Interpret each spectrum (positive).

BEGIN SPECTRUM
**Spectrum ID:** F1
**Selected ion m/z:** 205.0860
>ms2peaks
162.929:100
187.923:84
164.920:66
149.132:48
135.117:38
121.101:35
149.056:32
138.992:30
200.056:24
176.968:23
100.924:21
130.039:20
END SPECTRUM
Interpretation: No confident formula. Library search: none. tR 29.5 min.

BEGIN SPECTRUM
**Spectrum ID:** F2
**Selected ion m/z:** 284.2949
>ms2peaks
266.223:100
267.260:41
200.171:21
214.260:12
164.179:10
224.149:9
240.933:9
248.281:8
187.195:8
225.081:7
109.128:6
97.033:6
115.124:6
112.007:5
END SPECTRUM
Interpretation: Tentative composition C18H38NO+. Some main peaks are unassigned, so the spectrum may be mixed. tR 29.6 min.

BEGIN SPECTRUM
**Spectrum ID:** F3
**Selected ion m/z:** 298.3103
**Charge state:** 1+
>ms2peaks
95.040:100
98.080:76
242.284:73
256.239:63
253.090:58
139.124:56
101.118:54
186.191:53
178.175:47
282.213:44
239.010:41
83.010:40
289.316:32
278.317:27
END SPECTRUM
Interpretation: Likely formula C19H39NO ([M+H]+, ion C19H40NO+). Some main peaks are unassigned, so the spectrum may be mixed. tR 30.8 min.

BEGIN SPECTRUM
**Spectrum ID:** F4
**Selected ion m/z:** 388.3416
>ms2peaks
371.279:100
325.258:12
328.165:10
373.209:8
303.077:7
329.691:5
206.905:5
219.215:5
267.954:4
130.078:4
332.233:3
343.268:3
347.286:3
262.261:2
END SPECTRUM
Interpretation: Tentative composition C22H46NO4+. Another ion of the same compound would help confirm this. Some main peaks are unassigned, so the spectrum may be mixed. tR 32.7 min.

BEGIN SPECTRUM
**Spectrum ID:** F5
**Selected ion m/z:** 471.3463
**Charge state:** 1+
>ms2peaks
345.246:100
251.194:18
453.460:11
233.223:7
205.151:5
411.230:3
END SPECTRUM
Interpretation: Tentative composition C30H47O4+. Another ion of the same compound would help confirm this. tR 30.4 min.

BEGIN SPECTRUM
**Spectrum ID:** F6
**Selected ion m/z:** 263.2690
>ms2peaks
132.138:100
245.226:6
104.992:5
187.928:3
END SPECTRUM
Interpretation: Tentative composition C14H35N2O2+. Estimated probability 0.74. tR 30.7 min.
Fragment ions: m/z 132.138 C7H18NO+

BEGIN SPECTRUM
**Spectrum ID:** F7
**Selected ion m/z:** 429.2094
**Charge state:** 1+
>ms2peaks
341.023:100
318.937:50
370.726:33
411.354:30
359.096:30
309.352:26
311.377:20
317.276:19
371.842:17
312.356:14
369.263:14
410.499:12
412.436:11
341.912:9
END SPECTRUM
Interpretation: Likely siloxane background ion. A better scan would help confirm this. Estimated probability 0.93. tR 30.0 min.

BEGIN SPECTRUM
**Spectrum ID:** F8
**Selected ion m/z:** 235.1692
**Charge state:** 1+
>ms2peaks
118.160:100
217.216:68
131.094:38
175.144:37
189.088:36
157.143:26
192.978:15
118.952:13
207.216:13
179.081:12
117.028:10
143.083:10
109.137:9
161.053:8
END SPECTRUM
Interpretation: The ion is C15H23O2+. A better scan would help confirm this. Some main peaks are unassigned, so the spectrum may be mixed. tR 30.9 min.

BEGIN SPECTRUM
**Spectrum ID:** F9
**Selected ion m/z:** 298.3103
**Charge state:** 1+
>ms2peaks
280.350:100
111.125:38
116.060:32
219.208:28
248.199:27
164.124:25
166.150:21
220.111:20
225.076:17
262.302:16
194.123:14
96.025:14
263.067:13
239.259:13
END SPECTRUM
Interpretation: The ion is C19H40NO+. Some main peaks are unassigned, so the spectrum may be mixed. tR 29.8 min.

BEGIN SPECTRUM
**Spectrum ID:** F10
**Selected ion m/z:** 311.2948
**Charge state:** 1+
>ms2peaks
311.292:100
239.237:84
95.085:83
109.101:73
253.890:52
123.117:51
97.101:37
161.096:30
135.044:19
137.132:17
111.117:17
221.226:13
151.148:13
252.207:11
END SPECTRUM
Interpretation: Tentative formulas, best first: C20H39O2+ (80% of fragment height). If right, neutral C20H38O2, [M+H]+. Assuming C20H39O2+: fragment formulas: 239.237 C16H31O+, 221.226 C16H29+, 151.148 C11H19+, 137.132 C10H17+, 123.117 C9H15+, 111.117 C8H15+, 109.101 C8H13+, 97.101 C7H13+, 95.085 C7H11+. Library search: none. tR 31.3 min.

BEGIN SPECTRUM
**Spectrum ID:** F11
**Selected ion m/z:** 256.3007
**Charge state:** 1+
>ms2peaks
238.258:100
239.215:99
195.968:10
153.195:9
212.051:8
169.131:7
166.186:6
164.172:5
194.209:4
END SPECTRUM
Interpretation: Tentative composition C17H38N+. A better scan would help confirm this. Some main peaks are unassigned, so the spectrum may be mixed. tR 30.3 min.

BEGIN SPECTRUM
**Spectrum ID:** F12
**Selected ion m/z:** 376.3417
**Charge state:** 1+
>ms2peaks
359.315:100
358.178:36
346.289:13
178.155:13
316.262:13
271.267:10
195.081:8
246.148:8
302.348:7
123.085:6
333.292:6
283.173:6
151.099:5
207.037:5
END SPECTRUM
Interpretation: Tentative composition C21H46NO4+. Estimated probability 0.83. tR 29.8 min.
Fragment ions: m/z 359.315 C21H43O4+

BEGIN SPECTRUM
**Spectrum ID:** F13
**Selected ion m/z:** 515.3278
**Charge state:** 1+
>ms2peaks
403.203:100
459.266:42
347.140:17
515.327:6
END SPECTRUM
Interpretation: Likely formula C31H47O4P ([M+H]+, ion C31H48O4P+). Estimated probability 0.85. tR 30.6 min.
Fragment ions: m/z 347.140 C19H24O4P+; m/z 403.203 C23H32O4P+; m/z 459.266 C27H40O4P+; m/z 515.327 precursor

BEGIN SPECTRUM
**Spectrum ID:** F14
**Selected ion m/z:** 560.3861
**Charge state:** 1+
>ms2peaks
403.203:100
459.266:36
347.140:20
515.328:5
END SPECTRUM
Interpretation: Tentative formulas, best first: C33H55NO4P+ (95% of fragment height). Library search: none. tR 30.8 min.

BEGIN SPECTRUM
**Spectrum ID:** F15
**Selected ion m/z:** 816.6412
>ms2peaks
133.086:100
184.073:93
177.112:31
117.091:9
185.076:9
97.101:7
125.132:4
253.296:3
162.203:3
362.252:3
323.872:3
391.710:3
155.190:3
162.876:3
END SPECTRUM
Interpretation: Small ions: 133.086 C6H13O3+, 117.091 C6H13O2+, 97.101 C7H13+. Often a marker: 133.086 (polyethylene glycol unit); isomers are possible. No confident formula. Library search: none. tR 30.5 min.

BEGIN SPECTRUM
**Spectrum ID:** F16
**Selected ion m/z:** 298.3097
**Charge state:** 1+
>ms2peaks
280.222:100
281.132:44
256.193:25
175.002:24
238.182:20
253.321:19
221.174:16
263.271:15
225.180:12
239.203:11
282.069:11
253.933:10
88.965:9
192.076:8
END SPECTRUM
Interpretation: Tentative composition C19H40NO+. Some main peaks are unassigned, so the spectrum may be mixed. tR 31.9 min.

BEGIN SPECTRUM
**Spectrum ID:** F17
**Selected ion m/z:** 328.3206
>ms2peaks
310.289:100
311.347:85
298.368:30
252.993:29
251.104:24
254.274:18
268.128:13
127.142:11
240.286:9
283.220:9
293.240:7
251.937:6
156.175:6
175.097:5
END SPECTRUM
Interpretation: Tentative composition C20H42NO2+. Some main peaks are unassigned, so the spectrum may be mixed. tR 31.8 min.

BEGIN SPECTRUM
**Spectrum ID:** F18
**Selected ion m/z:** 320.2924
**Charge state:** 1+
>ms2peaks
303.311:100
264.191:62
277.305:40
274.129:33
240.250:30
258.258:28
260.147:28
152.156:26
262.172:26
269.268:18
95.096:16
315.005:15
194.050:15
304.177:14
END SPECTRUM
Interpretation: Tentative composition C19H39NNaO+. Another ion of the same compound would help confirm this. Some main peaks are unassigned, so the spectrum may be mixed. tR 29.9 min.

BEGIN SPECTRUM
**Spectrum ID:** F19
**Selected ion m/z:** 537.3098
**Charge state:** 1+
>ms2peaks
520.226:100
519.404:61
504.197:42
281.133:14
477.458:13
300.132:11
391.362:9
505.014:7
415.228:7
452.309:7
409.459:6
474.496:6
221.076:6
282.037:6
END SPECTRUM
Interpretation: Tentative composition C31H47NaO4P+. Another ion of the same compound would help confirm this. Some main peaks are unassigned, so the spectrum may be mixed. tR 31.0 min.

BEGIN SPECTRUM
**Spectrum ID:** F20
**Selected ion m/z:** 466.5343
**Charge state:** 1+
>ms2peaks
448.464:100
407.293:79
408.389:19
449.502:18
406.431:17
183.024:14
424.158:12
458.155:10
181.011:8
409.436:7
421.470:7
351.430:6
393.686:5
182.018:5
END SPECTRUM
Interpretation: Tentative composition C32H68N+. Some main peaks are unassigned, so the spectrum may be mixed. tR 31.8 min.

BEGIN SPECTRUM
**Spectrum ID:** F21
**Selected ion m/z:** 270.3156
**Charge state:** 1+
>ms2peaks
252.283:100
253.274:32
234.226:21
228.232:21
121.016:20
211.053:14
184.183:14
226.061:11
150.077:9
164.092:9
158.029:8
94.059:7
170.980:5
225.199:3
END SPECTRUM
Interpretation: Tentative composition C18H40N+. tR 31.4 min.

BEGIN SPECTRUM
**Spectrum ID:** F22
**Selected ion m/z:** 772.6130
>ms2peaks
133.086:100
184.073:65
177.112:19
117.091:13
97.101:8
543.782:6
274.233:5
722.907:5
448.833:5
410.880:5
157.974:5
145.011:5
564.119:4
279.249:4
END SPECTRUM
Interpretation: Small ions: 133.086 C6H13O3+, 117.091 C6H13O2+, 97.101 C7H13+. Often a marker: 133.086 (polyethylene glycol unit); isomers are possible. No confident formula. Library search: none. tR 31.0 min.

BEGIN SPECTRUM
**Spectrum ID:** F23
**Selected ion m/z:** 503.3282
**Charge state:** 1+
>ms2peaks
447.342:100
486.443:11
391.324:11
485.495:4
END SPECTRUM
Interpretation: The ion is C30H48O4P+. A better scan would help confirm this. tR 32.3 min.

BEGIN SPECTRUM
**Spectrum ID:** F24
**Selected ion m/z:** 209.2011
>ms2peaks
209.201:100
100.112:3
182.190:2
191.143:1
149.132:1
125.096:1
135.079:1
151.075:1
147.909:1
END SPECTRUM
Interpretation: Likely formula C13H24N2 ([M+H]+, ion C13H25N2+). Estimated probability 0.77. tR 32.8 min.
Fragment ions: m/z 100.112 C6H14N+; m/z 149.132 C11H17+; m/z 182.190 C12H24N+; m/z 209.201 precursor

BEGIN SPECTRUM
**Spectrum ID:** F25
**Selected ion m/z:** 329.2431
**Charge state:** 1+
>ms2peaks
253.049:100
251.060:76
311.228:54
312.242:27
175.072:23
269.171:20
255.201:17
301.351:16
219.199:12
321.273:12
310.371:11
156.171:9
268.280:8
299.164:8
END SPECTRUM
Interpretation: Tentative composition C17H33N2O4+. Some main peaks are unassigned, so the spectrum may be mixed. tR 31.1 min.

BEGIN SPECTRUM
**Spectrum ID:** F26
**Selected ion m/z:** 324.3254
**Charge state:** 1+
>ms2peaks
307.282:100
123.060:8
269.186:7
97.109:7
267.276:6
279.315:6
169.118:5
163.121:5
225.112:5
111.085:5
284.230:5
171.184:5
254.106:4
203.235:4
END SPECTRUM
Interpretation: Tentative composition C21H42NO+. A better scan would help confirm this. Some main peaks are unassigned, so the spectrum may be mixed. tR 32.8 min.

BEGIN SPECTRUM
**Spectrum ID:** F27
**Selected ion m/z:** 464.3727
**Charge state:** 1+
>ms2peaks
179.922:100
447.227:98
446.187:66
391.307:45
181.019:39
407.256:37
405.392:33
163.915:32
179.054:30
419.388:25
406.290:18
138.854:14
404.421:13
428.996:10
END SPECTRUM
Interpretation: Tentative composition C28H50NO4+. Some main peaks are unassigned, so the spectrum may be mixed. tR 31.7 min.

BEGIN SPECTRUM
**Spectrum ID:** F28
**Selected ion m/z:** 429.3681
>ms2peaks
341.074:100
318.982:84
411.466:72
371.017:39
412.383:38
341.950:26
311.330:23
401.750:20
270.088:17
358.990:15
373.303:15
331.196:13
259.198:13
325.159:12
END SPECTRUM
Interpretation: No confident formula. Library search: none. tR 32.8 min.

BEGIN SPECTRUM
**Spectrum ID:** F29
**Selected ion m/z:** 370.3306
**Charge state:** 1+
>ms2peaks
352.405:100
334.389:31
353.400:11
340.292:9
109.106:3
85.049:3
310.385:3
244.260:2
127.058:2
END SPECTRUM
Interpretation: The ion is C22H44NO3+. A better scan would help confirm this. Some main peaks are unassigned, so the spectrum may be mixed. tR 32.3 min.

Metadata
Species: Homo sapiens
Acquired on: LTQ Orbitrap Velos
Treatment: mock infection (no virus)
Time: 12 h
Material: primary lung fibroblasts
Method: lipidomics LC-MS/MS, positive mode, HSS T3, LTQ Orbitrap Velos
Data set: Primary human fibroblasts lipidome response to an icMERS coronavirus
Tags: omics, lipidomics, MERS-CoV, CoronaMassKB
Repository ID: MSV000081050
